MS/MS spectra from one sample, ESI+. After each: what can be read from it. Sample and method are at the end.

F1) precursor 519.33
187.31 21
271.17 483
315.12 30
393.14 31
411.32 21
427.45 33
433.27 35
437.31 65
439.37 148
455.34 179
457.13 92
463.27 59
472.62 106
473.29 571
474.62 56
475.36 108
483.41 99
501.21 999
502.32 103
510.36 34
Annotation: Ion formula probably C30H47O7+. This spectrum alone may not be enough to confirm it. Eluted at 1573 s. Energy setting: 35.

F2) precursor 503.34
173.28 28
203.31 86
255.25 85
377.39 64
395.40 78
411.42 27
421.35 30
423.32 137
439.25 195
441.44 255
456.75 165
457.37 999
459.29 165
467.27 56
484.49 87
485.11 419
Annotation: Ion formula probably C30H47O6+. This spectrum alone may not be enough to confirm it. Eluted at 1676 s. Energy setting: 35.

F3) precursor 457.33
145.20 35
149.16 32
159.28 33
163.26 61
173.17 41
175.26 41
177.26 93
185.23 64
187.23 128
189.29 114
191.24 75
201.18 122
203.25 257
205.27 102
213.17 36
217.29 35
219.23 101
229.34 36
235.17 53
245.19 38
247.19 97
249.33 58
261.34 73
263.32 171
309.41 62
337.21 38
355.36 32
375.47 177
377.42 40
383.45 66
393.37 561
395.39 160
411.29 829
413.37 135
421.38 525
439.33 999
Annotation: Ion formula probably C29H45O4+. This spectrum alone may not be enough to confirm it. Eluted at 1676 s. Energy setting: 35.

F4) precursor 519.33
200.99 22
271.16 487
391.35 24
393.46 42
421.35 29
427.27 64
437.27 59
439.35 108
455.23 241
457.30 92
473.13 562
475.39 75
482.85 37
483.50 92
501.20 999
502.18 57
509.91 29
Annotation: Ion formula probably C30H47O7+. This spectrum alone may not be enough to confirm it. Eluted at 1570 s. Energy setting: 35.

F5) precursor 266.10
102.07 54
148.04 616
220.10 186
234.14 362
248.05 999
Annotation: Ion formula probably C13H16NO5+. This spectrum alone may not be enough to confirm it. Eluted at 1515 s. Energy setting: 35.

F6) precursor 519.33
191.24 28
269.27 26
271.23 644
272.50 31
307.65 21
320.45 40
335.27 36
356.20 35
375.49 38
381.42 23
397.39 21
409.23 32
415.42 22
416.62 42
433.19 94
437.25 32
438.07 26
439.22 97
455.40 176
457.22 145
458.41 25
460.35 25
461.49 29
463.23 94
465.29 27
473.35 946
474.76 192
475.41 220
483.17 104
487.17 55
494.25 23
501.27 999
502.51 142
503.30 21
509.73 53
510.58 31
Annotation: Ion formula probably C30H47O7+. This spectrum alone may not be enough to confirm it. Eluted at 1575 s. Energy setting: 35.

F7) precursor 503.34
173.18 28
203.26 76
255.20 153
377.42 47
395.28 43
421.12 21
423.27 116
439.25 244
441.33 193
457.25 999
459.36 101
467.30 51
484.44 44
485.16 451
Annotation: Ion formula probably C30H47O6+. This spectrum alone may not be enough to confirm it. Eluted at 1678 s. Energy setting: 35.

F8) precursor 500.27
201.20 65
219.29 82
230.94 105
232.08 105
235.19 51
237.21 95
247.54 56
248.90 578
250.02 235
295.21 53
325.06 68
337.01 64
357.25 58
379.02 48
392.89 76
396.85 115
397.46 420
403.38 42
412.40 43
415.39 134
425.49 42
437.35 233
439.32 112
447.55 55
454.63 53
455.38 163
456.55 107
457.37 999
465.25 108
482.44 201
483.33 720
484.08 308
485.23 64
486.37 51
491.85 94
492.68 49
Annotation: Ion formula probably C22H38N5O8+. This spectrum alone may not be enough to confirm it. Eluted at 1603 s. Energy setting: 35.

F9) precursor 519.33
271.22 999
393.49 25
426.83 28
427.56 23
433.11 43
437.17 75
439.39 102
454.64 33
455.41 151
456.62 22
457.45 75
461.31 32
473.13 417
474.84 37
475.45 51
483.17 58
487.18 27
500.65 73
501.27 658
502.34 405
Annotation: Ion formula probably C30H47O7+. This spectrum alone may not be enough to confirm it. Eluted at 1566 s. Energy setting: 35.

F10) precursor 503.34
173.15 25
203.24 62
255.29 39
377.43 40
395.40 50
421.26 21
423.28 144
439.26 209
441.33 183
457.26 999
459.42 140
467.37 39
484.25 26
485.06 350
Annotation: Ion formula probably C30H47O6+. This spectrum alone may not be enough to confirm it. Eluted at 1674 s. Energy setting: 35.

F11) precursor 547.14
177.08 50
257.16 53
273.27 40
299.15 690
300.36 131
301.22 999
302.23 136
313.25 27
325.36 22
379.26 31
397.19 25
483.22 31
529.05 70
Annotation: Ion formula probably C26H27O13+. This spectrum alone may not be enough to confirm it. Eluted at 1615 s. Energy setting: 35.

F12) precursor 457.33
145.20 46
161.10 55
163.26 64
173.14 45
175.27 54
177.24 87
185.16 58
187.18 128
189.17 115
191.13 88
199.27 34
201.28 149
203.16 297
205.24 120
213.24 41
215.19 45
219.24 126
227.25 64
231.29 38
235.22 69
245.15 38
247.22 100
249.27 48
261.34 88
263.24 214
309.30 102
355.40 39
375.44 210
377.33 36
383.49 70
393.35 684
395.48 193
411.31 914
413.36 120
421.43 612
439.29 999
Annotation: Ion formula probably C29H45O4+. This spectrum alone may not be enough to confirm it. Eluted at 1674 s. Energy setting: 35.

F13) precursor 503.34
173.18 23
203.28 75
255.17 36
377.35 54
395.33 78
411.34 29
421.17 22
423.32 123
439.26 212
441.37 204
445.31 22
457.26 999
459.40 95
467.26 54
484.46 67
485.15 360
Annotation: Ion formula probably C30H47O6+. This spectrum alone may not be enough to confirm it. Eluted at 1668 s. Energy setting: 35.

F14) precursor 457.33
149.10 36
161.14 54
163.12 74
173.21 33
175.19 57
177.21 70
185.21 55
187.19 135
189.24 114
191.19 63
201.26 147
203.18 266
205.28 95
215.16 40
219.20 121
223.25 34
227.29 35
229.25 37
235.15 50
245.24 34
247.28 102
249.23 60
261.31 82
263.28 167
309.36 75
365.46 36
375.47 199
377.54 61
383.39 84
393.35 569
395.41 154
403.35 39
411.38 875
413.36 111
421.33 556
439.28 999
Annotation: Ion formula probably C29H45O4+. This spectrum alone may not be enough to confirm it. Eluted at 1670 s. Energy setting: 35.

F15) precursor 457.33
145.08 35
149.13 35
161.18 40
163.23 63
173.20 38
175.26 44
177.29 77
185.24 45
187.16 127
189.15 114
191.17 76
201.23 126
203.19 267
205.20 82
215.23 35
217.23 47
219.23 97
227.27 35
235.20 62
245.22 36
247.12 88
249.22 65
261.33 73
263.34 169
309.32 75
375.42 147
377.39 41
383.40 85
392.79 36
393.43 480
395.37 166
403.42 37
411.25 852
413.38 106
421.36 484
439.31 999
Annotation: Ion formula probably C29H45O4+. This spectrum alone may not be enough to confirm it. Eluted at 1679 s. Energy setting: 35.

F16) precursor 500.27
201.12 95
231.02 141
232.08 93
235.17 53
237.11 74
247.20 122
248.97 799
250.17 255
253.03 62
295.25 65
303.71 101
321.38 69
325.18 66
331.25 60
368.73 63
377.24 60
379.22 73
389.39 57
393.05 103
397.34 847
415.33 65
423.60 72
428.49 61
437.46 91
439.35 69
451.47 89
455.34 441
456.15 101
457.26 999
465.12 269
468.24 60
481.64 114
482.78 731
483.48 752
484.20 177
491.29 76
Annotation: Ion formula probably C22H38N5O8+. This spectrum alone may not be enough to confirm it. Eluted at 1601 s. Energy setting: 35.

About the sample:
Listed for the study as a whole: Medicago truncatula, blank sample
MS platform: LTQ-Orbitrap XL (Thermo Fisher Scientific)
This injection: tissue: shoot; organism: Medicago truncatula; treatment: 34S-labeled; cultivar: Jemalong A17
Title: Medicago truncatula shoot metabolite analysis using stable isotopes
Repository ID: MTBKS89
